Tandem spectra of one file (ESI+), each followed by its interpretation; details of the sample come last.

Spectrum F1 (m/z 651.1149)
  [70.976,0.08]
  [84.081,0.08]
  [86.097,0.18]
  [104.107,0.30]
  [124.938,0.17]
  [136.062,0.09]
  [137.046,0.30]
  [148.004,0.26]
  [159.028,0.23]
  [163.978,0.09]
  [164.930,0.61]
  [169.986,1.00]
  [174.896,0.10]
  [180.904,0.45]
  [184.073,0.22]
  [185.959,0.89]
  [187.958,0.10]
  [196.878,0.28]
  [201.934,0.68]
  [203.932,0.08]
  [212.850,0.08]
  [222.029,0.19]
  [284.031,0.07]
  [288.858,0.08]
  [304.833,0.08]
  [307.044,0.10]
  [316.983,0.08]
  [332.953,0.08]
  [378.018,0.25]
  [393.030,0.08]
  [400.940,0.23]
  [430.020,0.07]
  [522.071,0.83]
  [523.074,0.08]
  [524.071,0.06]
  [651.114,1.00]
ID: Fragments with one fitting formula: 104.107 C5H14NO+, 86.097 C5H12N+, 84.081 C5H10N+. Possible markers: 104.107 (choline). Retention time: 0.4 min.

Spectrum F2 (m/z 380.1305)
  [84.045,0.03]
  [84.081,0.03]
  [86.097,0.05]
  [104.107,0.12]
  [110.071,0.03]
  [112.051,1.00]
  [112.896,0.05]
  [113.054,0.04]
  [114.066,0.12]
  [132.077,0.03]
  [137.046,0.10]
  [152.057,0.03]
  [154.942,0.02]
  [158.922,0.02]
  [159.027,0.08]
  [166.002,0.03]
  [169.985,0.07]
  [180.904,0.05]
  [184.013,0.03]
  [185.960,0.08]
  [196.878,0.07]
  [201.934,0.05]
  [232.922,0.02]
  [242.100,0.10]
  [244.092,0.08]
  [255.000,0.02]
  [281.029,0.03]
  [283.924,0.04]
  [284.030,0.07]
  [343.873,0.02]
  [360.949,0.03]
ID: Fragments with one fitting formula: 114.066 C4H8N3O+, 112.051 C4H6N3O+, 104.107 C5H14NO+, 86.097 C5H12N+. Tentative formulas, best first: C14H26N3O5S2+, score 0.10. Retention time: 0.4 min.

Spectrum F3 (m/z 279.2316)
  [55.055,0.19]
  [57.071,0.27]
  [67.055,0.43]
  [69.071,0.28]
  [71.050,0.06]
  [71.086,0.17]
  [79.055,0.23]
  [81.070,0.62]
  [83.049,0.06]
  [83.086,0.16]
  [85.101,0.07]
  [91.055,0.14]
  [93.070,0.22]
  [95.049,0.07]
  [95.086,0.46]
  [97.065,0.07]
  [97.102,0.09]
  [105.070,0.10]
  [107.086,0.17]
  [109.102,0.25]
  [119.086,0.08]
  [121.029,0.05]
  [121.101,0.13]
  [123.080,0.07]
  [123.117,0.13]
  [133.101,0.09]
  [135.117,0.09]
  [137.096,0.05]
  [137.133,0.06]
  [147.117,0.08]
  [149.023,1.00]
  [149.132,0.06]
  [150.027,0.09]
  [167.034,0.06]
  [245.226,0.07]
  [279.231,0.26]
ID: Composition C18H31O2+; not identified further. Confidence 1.00. Retention time: 0.2 min.
Annotated peaks: m/z 55.055 C4H7+; m/z 57.071 C4H9+; m/z 67.055 C5H7+; m/z 69.071 C5H9+; m/z 71.050 C4H7O+; m/z 71.086 C5H11+; m/z 79.055 C6H7+; m/z 81.070 C6H9+; m/z 83.049 C5H7O+; m/z 83.086 C6H11+; m/z 85.101 C6H13+; m/z 91.055 C7H7+; m/z 93.070 C7H9+; m/z 95.049 C6H7O+; m/z 95.086 C7H11+; m/z 97.065 C6H9O+; m/z 97.102 C7H13+; m/z 105.070 C8H9+; m/z 107.086 C8H11+; m/z 109.102 C8H13+; m/z 119.086 C9H11+; m/z 121.101 C9H13+; m/z 123.080 C8H11O+; m/z 123.117 C9H15+; m/z 133.101 C10H13+; m/z 135.117 C10H15+; m/z 137.096 C9H13O+; m/z 137.133 C10H17+; m/z 147.117 C11H15+; m/z 149.132 C11H17+; m/z 279.231 precursor

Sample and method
Species: Mus musculus
Acquired on: Q Exactive
Extract: methanol-water (1:1)
Latitude and longitude as deposited: 35.19 N, 97.44 W
Treatment: carnitine
Method: C8 column, positive mode, Q Exactive
Material: heart slices
Study: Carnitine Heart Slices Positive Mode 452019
